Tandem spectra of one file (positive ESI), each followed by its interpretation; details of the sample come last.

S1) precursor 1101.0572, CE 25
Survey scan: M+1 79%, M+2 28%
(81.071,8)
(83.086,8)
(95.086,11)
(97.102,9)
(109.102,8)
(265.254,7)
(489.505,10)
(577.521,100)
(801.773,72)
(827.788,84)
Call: Ion formula C71H138NO6+; adduct and structure open. Retention time: 1113 s.

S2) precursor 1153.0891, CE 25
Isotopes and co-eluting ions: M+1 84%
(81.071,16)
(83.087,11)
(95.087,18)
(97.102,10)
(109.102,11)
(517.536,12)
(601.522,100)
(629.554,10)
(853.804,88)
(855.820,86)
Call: Best ion formula, uncertain: C75H142NO6+. Retention time: 1114 s.

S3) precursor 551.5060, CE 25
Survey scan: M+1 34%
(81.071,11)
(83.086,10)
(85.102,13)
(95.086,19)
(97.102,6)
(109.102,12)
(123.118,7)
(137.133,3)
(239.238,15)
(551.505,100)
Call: Ion formula C35H67O4+; adduct and structure open. Likely class: Glycerolipids. Retention time: 1115 s.
Peaks:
  81.071 C6H9+
  83.086 C6H11+
  85.102 C6H13+
  95.086 C7H11+
  97.102 C7H13+
  109.102 C8H13+
  123.118 C9H15+
  137.133 C10H17+
  551.505 precursor

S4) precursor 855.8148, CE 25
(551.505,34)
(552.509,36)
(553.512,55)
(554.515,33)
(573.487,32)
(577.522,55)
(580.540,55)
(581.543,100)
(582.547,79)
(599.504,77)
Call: Ion formula C52H107N2O6+; adduct and structure open. Another ion of the same compound would help confirm this. The spectrum may be mixed. Retention time: 1115 s.

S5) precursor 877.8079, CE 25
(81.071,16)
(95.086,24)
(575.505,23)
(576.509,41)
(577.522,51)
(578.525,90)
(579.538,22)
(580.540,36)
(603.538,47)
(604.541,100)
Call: Ion formula C55H106NO6+; adduct and structure open. What was isolated is the M+1 isotope of that ion. Retention time: 1116 s.

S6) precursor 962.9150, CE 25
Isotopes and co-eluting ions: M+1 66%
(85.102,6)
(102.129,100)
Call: Best ion formula, uncertain: C61H120NO6+. Retention time: 1118 s.
Peaks:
  85.102 C6H13+

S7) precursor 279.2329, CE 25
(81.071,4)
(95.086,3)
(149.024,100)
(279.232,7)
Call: Ion formula C18H31O2+; adduct and structure open. A better scan would help confirm this. Much of the strong signal is not assigned to this ion. The spectrum may be mixed. Retention time: 1118 s.

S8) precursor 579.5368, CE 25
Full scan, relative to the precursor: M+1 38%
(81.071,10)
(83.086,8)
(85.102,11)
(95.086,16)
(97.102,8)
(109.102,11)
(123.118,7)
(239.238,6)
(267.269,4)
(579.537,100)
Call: Ion C37H71O4+, likely [M+H-H2O]+ of C37H72O5; structure open. Likely class: Glycerolipids. Retention time: 1119 s.
Peaks:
  81.071 C6H9+
  83.086 C6H11+
  85.102 C6H13+
  95.086 C7H11+
  97.102 C7H13+
  109.102 C8H13+
  123.118 C9H15+
  239.238 C16H31O+
  579.537 precursor

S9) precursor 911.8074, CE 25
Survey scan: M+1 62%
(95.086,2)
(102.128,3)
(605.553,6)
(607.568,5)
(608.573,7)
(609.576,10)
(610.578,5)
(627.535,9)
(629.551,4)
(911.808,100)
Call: Best ion formula, uncertain: C57H108NaO6+. Likely class: Glycerolipids. Retention time: 1121 s.
Peaks:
  95.086 C7H11+
  605.553 C37H74NaO4+
  607.568 C37H76NaO4+
  627.535 C39H72NaO4+
  629.551 C39H74NaO4+
  911.808 precursor

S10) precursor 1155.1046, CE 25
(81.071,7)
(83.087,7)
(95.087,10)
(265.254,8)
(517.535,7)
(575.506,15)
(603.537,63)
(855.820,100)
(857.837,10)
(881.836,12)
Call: Ion formula C75H144NO6+; adduct and structure open. Retention time: 1122 s.

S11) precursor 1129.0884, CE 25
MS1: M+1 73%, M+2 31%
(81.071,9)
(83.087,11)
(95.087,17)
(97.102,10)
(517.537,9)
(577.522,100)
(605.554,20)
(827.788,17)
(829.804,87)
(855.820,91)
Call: Ion formula C73H142NO6+; adduct and structure open. Retention time: 1122 s.

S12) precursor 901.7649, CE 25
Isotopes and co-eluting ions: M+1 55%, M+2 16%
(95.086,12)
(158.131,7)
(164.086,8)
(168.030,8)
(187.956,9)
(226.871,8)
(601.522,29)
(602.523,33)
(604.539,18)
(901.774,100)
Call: Ion formula C55H106KO6+; adduct and structure open. Another ion of the same compound would help confirm this. Retention time: 1122 s.

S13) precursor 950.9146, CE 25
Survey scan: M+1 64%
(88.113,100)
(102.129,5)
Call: Best ion formula, uncertain: C60H120NO6+. Retention time: 1123 s.

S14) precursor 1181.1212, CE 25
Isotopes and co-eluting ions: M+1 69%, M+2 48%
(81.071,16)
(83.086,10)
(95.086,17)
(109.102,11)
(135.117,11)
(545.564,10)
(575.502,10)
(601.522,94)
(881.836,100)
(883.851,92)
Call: Best ion formula, uncertain: C77H146NO6+. Retention time: 1124 s.

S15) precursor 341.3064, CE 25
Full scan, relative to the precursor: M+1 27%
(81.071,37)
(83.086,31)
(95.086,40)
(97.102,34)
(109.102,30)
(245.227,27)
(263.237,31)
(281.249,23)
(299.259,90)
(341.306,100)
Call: Ion formula C21H41O3+; adduct and structure open. Possibly formed in the source. Retention time: 1125 s.
Peaks:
  81.071 C6H9+
  83.086 C6H11+
  95.086 C7H11+
  97.102 C7H13+
  109.102 C8H13+
  341.306 precursor

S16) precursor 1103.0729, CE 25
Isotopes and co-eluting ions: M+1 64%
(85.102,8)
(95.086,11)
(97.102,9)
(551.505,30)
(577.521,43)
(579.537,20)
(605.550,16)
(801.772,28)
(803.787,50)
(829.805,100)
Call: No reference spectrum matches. Formula: undetermined. Small ions: 97.102 C7H13+, 95.086 C7H11+, 85.102 C6H13+. Retention time: 1125 s.

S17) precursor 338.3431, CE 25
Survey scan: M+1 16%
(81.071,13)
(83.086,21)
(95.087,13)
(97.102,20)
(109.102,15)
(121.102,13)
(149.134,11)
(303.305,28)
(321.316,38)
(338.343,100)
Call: Ion formula C22H44NO+; adduct and structure open. Likely class: Fatty Acyls. Retention time: 1125 s.
Peaks:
  81.071 C6H9+
  83.086 C6H11+
  95.087 C7H11+
  97.102 C7H13+
  109.102 C8H13+
  121.102 C9H13+
  149.134 C11H17+
  338.343 precursor

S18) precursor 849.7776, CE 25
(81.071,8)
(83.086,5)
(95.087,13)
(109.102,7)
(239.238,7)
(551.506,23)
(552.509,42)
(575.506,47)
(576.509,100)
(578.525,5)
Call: Ion formula C53H102NO6+; adduct and structure open. What was isolated is the M+1 isotope of that ion. Retention time: 1130 s.

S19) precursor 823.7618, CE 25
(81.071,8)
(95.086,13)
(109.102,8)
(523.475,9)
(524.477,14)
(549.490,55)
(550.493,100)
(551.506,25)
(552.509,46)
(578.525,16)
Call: Ion formula C51H100NO6+; adduct and structure open. What was isolated is the M+1 isotope of that ion. Retention time: 1130 s.

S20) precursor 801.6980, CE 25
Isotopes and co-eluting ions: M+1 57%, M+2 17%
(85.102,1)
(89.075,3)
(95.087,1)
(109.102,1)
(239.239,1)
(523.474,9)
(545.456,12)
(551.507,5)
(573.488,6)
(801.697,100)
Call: Ion formula C49H94NaO6+; adduct and structure open. Retention time: 1132 s.
Peaks:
  85.102 C6H13+
  95.087 C7H11+
  109.102 C8H13+
  239.239 C16H31O+
  523.474 C31H64NaO4+
  573.488 C35H66NaO4+
  801.697 precursor

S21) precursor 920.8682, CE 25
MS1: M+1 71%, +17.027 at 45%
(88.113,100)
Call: Ion formula C58H114NO6+; adduct and structure open. Likely class: Glycerolipids. A better scan would help confirm this. Retention time: 1135 s.

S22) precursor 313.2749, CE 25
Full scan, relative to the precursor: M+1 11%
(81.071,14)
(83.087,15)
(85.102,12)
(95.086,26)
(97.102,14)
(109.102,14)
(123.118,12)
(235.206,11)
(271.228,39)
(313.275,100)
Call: Ion formula C19H37O3+; adduct and structure open. Retention time: 1135 s.
Peaks:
  81.071 C6H9+
  83.087 C6H11+
  85.102 C6H13+
  95.086 C7H11+
  97.102 C7H13+
  109.102 C8H13+
  123.118 C9H15+
  313.275 precursor

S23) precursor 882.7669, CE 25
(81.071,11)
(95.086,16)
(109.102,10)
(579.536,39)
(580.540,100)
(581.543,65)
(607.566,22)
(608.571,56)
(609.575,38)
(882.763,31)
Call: Best ion formula, uncertain: C55H102NaO6+. What was isolated is the M+1 isotope of that ion. The spectrum may be mixed. Retention time: 1136 s.

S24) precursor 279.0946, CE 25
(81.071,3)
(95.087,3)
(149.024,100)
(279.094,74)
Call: Best ion formula, uncertain: C18H16OP+. A better scan would help confirm this. Much of the strong signal is not assigned to this ion. The spectrum may be mixed. Retention time: 1136 s.

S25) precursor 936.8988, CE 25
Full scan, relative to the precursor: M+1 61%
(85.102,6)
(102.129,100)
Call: Ion formula C59H118NO6+; adduct and structure open. Likely class: Glycerolipids. Retention time: 1136 s.
Peaks:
  85.102 C6H13+

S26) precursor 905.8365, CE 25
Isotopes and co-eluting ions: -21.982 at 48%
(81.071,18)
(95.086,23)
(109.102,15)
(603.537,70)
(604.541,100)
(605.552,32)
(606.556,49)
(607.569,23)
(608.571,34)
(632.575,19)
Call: Ion formula C57H110NO6+; adduct and structure open. What was isolated is the M+1 isotope of that ion. Retention time: 1136 s.

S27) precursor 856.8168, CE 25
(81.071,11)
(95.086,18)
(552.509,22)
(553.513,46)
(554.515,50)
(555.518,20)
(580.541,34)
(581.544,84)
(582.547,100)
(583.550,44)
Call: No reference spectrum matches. Formula: undetermined. Small ions: 95.086 C7H11+, 81.071 C6H9+. The spectrum may be mixed. Retention time: 1137 s.

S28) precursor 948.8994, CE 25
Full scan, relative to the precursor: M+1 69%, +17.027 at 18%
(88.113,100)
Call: Best ion formula, uncertain: C60H118NO6+. Retention time: 1137 s.

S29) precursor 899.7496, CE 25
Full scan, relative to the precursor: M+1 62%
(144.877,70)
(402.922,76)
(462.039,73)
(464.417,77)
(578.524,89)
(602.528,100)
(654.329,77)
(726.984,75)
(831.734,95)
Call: Ion formula C55H104KO6+; adduct and structure open. Another ion of the same compound would help confirm this. Retention time: 1138 s.

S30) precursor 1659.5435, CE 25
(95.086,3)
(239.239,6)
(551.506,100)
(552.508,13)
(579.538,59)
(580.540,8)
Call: Ion formula C104H204NO12+; adduct and structure open. Another ion of the same compound would help confirm this. Much of the strong signal is not assigned to this ion. Retention time: 1138 s.

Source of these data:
Sample origin: Mus musculus
MS platform: Thermo Q Exactive Plus Orbitrap
Study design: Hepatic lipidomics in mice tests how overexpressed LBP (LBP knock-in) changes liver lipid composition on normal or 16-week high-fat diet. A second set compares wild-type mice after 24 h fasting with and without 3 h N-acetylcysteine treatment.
Sample: treatment: high-fat diet; genotype: wild type; material: liver; time: 16 weeks; method: positive mode, reversed phase C18
Study: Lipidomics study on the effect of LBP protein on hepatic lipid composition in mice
